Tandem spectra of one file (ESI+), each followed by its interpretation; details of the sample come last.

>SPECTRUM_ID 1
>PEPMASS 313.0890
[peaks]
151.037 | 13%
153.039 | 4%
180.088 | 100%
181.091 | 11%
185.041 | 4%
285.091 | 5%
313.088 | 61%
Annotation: Best ion formula, uncertain: C12H18NaO8+. A better scan would help confirm this. Much of the strong signal is not assigned to this ion. Retention time: 42 s.

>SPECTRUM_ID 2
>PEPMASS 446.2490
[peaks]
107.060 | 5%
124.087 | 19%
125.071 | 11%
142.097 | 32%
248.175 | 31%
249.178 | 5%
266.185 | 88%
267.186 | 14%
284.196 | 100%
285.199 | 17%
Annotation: Ion C20H36N3O8+, likely [M+H]+ of C20H35N3O8; structure open. Retention time: 51 s.
Fragment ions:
  m/z 107.060 C6H7N2+
  m/z 124.087 C6H10N3+
  m/z 125.071 C6H9N2O+
  m/z 142.097 C6H12N3O+
  m/z 248.175 C14H22N3O+
  m/z 266.185 C14H24N3O2+
  m/z 284.196 C14H26N3O3+

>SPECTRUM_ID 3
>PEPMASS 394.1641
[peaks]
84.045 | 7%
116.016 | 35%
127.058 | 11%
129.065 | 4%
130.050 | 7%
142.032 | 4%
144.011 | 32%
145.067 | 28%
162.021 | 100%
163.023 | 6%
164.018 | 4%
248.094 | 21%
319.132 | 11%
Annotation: Tentatively CCCC(O)CSCC(NC(=O)CCC(N)C(=O)O)C(=O)NCC(=O)O or a related isomer (C15H27N3O7S, [M+H]+). Likely class: Carboxylic acids and derivatives. Retention time: 59 s.
Structure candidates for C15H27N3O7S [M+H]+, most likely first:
  NC(CCC(=O)NC(CSCCCCCO)C(=O)NCC(=O)O)C(=O)O 0.09
  CC(C)(CCO)SCC(NC(=O)CCC(N)C(=O)O)C(=O)NCC(=O)O 0.09
  CCCC(O)CSCC(NC(=O)CCC(N)C(=O)O)C(=O)NCC(=O)O 0.05
  none of these 0.77
Fragment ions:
  m/z 84.045 C4H6NO+
  m/z 116.016 C4H6NOS+
  m/z 127.058 C7H11S+
  m/z 129.065 C5H9N2O2+
  m/z 130.050 C5H8NO3+
  m/z 142.032 C6H8NOS+
  m/z 144.011 C5H6NO2S+
  m/z 162.021 C5H8NO3S+
  m/z 164.018 C4H6NO6+
  m/z 248.094 C10H18NO4S+
  m/z 319.132 C13H23N2O5S+ (loss of C2H5NO2)

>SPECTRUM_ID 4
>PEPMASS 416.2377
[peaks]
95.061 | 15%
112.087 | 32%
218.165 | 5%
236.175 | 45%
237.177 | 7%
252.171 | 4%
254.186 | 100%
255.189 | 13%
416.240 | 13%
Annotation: Ion C19H34N3O7+, likely [M+H]+ of C19H33N3O7; structure open. Retention time: 61 s.
Fragment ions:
  m/z 95.061 C5H7N2+
  m/z 112.087 C5H10N3+
  m/z 218.165 C13H20N3+
  m/z 236.175 C13H22N3O+
  m/z 252.171 C13H22N3O2+
  m/z 254.186 C13H24N3O2+
  m/z 416.240 precursor

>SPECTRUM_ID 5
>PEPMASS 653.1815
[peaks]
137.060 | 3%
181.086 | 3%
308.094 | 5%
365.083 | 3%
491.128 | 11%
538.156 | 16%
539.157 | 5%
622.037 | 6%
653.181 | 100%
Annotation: Ion C26H34N2NaO16+, likely [M+Na]+ of C26H34N2O16; structure open. This ion alone may not settle the call. Retention time: 78 s.
Fragment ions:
  m/z 137.060 C8H9O2+
  m/z 181.086 C10H13O3+
  m/z 653.181 precursor

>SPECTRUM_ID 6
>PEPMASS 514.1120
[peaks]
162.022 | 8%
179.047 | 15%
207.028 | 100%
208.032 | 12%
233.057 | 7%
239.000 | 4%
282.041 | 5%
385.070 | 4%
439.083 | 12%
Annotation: Best ion formula, uncertain: C20H24N3O11S+. Likely class: Carboxylic acids and derivatives. Retention time: 82 s.
Fragment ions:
  m/z 162.022 C5H8NO3S+
  m/z 179.047 C5H11N2O3S+
  m/z 207.028 C10H7O5+
  m/z 239.000 C10H7O5S+
  m/z 385.070 C15H17N2O8S+
  m/z 439.083 C18H19N2O9S+ (loss of C2H5NO2)

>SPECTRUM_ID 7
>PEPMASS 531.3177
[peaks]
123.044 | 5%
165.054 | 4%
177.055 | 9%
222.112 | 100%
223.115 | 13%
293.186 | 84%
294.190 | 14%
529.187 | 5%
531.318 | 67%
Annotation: [M+H]+ of C28H42N4O6, probably Kukoamine A, O=C(CCc1ccc(O)c(O)c1)NCCCNCCCCNCCCNC(=O)CCc1ccc(O)c(O)c1. Likely class: Phenols. Retention time: 99 s.
Structure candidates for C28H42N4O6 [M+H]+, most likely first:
  Kukoamine A, O=C(CCc1ccc(O)c(O)c1)NCCCNCCCCNCCCNC(=O)CCc1ccc(O)c(O)c1 0.82
  Kukoamine B, NCCCN(CCCCNCCCNC(=O)CCc1ccc(O)c(O)c1)C(=O)CCc1ccc(O)c(O)c1 0.14
  none of these 0.04
Fragment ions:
  m/z 123.044 C7H7O2+ (*Cc1ccc(O)c(O)c1)
  m/z 165.054 C9H9O3+ (*C(=O)CCc1ccc(O)c(O)c1)
  m/z 177.055 C10H9O3+
  m/z 222.112 C12H16NO3+ (*CCCNC(=O)CCc1ccc(O)c(O)c1)
  m/z 293.186 C16H25N2O3+ (*CCCCNCCCNC(=O)CCc1ccc(O)c(O)c1)
  m/z 531.318 precursor

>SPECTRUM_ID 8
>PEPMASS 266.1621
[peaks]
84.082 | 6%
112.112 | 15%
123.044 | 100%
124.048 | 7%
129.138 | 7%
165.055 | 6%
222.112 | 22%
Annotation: By mass alone: 129.138 C7H17N2+, 112.112 C7H14N+, 84.082 C5H10N+. No formula scored well. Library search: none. Retention time: 100 s.

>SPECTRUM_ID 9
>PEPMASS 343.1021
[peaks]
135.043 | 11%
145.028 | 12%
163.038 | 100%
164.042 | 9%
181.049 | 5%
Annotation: [M+H]+ of C15H18O9; probably Caffeic acid hexoside, O=C(C=Cc1ccc(O)c(O)c1)OC1OC(CO)C(O)C(O)C1O or a near isomer. Likely class: Cinnamic acids and derivatives. Retention time: 106 s.
Structure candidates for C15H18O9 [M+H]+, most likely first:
  Caffeic acid hexoside, O=C(C=Cc1ccc(O)c(O)c1)OC1OC(CO)C(O)C(O)C1O 0.30
  Caffeic acid 3-glucoside, O=C(O)C=Cc1ccc(O)c(OC2OC(CO)C(O)C(O)C2O)c1 0.04
  none of these 0.66
Fragment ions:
  m/z 135.043 C8H7O2+
  m/z 145.028 C9H5O2+
  m/z 163.038 C9H7O3+
  m/z 181.049 C9H9O4+

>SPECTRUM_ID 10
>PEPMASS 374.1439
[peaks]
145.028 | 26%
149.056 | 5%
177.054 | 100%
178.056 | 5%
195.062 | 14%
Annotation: Tentatively COc1cc(C=CC(=O)O)ccc1OC1OC(CO)C(O)C(O)C1O or a related isomer (C16H20O9, [M+NH4]+). Likely class: Organooxygen compounds. Retention time: 118 s.
Structure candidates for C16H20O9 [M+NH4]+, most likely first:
  COc1cc(C=CC(=O)O)ccc1OC1OC(CO)C(O)C(O)C1O 0.59
  Feruloyl Hexoside, COc1cc(C=CC(=O)OC2OC(CO)C(O)C(O)C2O)ccc1O 0.12
  none of these 0.29
Fragment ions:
  m/z 145.028 C9H5O2+
  m/z 177.054 C10H9O3+

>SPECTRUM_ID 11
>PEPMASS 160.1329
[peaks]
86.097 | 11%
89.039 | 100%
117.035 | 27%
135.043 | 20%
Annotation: Best ion formula, uncertain: C8H18NO2+. Much of the strong signal is not assigned to this ion. Retention time: 137 s.

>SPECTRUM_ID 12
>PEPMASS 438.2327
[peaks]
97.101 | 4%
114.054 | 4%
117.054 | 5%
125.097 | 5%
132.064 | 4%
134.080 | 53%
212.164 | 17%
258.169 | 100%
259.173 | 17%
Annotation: Best ion formula, uncertain: C19H36NO10+. Retention time: 155 s.
Fragment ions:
  m/z 97.101 C7H13+
  m/z 114.054 C5H8NO2+
  m/z 117.054 C5H9O3+
  m/z 125.097 C8H13O+
  m/z 132.064 C5H10NO3+
  m/z 134.080 C5H12NO3+
  m/z 212.164 C12H22NO2+
  m/z 258.169 C13H24NO4+

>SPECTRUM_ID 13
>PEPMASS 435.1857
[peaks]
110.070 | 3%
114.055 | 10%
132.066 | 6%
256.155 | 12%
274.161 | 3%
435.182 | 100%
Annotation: By mass alone: 132.066 C5H10NO3+, 114.055 C5H8NO2+. Candidate ion formulas, none certain: C20H27N4O7+, score 0.08. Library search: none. Retention time: 160 s.

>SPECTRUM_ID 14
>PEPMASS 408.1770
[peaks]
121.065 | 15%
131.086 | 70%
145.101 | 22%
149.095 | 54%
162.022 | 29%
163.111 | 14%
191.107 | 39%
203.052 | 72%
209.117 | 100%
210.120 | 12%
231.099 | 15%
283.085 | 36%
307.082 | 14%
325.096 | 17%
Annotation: By mass alone: 131.086 C10H11+. Candidate ion formulas, none certain: C19H26N3O7+, score 0.17. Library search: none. Retention time: 167 s.

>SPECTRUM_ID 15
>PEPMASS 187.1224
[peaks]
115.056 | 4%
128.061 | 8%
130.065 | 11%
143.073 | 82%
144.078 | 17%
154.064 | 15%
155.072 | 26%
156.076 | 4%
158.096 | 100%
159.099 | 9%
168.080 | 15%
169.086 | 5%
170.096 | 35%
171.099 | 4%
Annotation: Tentatively Tetrahydroharman, CC1NCCc2c1[nH]c1ccccc21 (C12H14N2, [M+H]+). Retention time: 178 s.
Structure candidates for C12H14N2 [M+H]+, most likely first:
  Tetrahydroharman, CC1NCCc2c1[nH]c1ccccc21 0.63
  1-methyl-2,3,4,5-tetrahydro-1H-pyrido[4,3-b]indole, CC1NCCc2[nH]c3ccccc3c21 0.06
  none of these 0.31
Fragment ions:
  m/z 130.065 C9H8N+ (loss of C3H7N)
  m/z 158.096 C11H12N+ (loss of CH3N)
  m/z 170.096 C12H12N+ (loss of NH3)

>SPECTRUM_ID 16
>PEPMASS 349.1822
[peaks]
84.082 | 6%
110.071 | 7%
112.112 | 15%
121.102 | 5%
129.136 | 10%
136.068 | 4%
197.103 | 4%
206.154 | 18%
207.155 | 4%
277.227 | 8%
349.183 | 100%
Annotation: By mass alone: 121.102 C9H13+, 112.112 C7H14N+, 84.082 C5H10N+. Commonly read as 84.082 (lysine or pipecolate immonium), though other structures fit. No formula scored well. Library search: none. Retention time: 182 s.

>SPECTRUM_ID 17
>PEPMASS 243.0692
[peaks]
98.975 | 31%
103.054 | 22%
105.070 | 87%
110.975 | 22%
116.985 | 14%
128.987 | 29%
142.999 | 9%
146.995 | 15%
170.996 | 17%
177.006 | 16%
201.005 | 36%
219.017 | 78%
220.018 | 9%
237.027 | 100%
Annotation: By mass alone: 105.070 C8H9+, 103.054 C8H7+. No formula scored well. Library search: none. Retention time: 185 s.

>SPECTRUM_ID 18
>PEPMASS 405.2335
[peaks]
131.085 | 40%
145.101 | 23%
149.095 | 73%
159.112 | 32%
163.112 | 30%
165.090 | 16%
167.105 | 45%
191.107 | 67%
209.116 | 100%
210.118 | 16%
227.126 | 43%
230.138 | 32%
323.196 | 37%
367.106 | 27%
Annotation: Ion C17H33N4O7+, likely [M+H]+ of C17H32N4O7; structure open. Likely class: Polypeptides. A better scan would help confirm this. Retention time: 188 s.
Structure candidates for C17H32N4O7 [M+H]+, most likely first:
  CC(C)CC(NC(=O)C(CO)NC(=O)C(NC(=O)C(N)CO)C(C)C)C(=O)O (in silico) 0.13
  CCC(C)C(NC(=O)C(CO)NC(=O)C(NC(=O)C(N)CO)C(C)C)C(=O)O (in silico) 0.04
  none of these 0.83
Fragment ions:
  m/z 131.085 C10H11+
  m/z 145.101 C11H13+
  m/z 149.095 C10H13O+
  m/z 159.112 C7H15N2O2+
  m/z 163.112 C11H15O+
  m/z 165.090 C10H13O2+
  m/z 167.105 C10H15O2+
  m/z 191.107 C12H15O2+
  m/z 209.116 C12H17O3+
  m/z 227.126 C12H19O4+
  m/z 230.138 C11H20NO4+

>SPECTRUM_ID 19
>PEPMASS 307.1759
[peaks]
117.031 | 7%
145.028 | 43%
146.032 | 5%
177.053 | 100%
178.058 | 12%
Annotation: [M+H]+ of C15H22N4O3, probably Feruloyl agmatine, COc1cc(C=CC(=O)NCCCCNC(=N)N)ccc1O. Likely class: Cinnamic acids and derivatives. Retention time: 190 s.
Structure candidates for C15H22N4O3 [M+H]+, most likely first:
  Feruloyl agmatine, COc1cc(C=CC(=O)NCCCCNC(=N)N)ccc1O 0.71
  none of these 0.29
Fragment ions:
  m/z 117.031 C3H5N2O3+
  m/z 145.028 C9H5O2+

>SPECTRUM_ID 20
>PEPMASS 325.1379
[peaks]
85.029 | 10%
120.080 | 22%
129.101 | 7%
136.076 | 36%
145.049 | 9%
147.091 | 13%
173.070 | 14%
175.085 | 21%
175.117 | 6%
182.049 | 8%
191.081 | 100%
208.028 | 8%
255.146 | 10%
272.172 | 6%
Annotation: Best ion formula, uncertain: C15H21N2O6+. The call may need more than this one scan. Retention time: 191 s.
Structure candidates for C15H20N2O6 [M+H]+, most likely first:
  Quinoxalinedione + 2Methyl +, Cc1cc2[nH]c(=O)c(=O)n(CC(O)C(O)C(O)CO)c2cc1C 0.46
  Cc1cc2[nH]c(=O)c(=O)[nH]c2c(CC(O)C(O)C(O)CO)c1C 0.03
  none of these 0.51
Fragment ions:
  m/z 85.029 C4H5O2+
  m/z 120.080 C8H10N+
  m/z 129.101 C6H13N2O+
  m/z 136.076 C8H10NO+
  m/z 145.049 C6H9O4+
  m/z 147.091 C9H11N2+
  m/z 173.070 C10H9N2O+
  m/z 175.085 C10H11N2O+
  m/z 191.081 C10H11N2O2+

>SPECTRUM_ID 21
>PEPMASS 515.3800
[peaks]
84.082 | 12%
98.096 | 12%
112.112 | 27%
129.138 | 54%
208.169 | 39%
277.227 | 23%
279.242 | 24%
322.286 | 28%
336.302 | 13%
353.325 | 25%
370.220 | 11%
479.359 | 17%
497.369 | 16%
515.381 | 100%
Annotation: Precursor loses H2O to 497.369, 2 H2O to 479.359, C6H10O5 to 353.325. By mass alone: 129.138 C7H17N2+, 112.112 C7H14N+, 98.096 C6H12N+, 84.082 C5H10N+. Commonly read as 84.082 (lysine or pipecolate immonium), though other structures fit. Candidate ion formulas, none certain: C26H51N4O6+, score 0.27. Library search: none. Retention time: 196 s.

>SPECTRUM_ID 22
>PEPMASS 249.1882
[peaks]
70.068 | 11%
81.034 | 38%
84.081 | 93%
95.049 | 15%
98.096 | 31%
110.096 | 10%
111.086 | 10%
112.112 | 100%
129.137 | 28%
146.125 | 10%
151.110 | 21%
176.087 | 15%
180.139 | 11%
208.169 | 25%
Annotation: No formula scored well. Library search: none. Retention time: 197 s.

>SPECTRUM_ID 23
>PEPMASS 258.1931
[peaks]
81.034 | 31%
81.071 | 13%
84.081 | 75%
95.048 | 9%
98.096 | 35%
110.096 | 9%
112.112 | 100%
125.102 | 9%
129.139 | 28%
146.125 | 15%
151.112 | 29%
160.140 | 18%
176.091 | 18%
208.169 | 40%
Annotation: By mass alone: 129.139 C7H17N2+, 112.112 C7H14N+, 110.096 C7H12N+, 98.096 C6H12N+, 84.081 C5H10N+. Commonly read as 84.081 (lysine or pipecolate immonium), though other structures fit. No formula scored well. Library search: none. Retention time: 197 s.

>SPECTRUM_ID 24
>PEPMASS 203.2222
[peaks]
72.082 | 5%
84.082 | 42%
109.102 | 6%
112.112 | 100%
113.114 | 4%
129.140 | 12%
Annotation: [M+H]+ of C10H26N4, probably Spermine, NCCCNCCCCNCCCN. Much of the strong signal is not assigned to this ion. Retention time: 199 s.

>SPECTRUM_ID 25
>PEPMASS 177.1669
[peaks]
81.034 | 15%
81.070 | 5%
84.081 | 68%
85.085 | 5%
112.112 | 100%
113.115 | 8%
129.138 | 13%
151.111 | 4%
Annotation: No formula scored well. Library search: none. Retention time: 201 s.

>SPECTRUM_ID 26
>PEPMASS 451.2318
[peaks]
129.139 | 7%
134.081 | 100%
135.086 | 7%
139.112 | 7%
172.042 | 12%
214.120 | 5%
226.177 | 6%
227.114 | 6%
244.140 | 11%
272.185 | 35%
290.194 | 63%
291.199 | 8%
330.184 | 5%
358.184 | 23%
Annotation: By mass alone: 134.081 C5H12NO3+, 129.139 C7H17N2+. No formula scored well. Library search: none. Retention time: 203 s.

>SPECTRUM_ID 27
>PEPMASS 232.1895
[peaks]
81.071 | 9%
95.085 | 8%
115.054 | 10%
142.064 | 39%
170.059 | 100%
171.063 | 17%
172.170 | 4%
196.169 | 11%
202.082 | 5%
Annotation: Precursor loses 2 H2O to 196.169. No formula scored well. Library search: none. Retention time: 205 s.

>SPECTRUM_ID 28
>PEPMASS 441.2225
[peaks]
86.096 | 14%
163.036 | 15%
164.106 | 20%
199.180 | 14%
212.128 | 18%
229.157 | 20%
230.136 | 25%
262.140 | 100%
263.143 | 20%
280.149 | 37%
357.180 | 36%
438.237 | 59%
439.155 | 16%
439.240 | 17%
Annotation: By mass alone: 86.096 C5H12N+. No formula scored well. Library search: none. Retention time: 208 s.

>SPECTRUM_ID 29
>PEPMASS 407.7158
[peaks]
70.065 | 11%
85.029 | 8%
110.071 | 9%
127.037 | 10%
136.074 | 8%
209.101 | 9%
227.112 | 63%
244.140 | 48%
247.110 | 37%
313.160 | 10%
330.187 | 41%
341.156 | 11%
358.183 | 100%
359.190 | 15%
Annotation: By mass alone: 85.029 C4H5O2+, 70.065 C4H8N+. No formula scored well. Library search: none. Retention time: 209 s.

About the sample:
Source given for the study: food metagenome
Acquired on: maXis
Preparation in this study: Standard ethanol extraction of food; C18 reversed-phase UHPLC, Bruker maXis Impact QTOF, positive polarity LC-MS/MS.
Extract: ethanol
Method: C18 UHPLC, positive mode, maXis Impact
Material: Tomatoes_raw
Project: GFOP - Food - plate26 fruit/veg mixed
Accession: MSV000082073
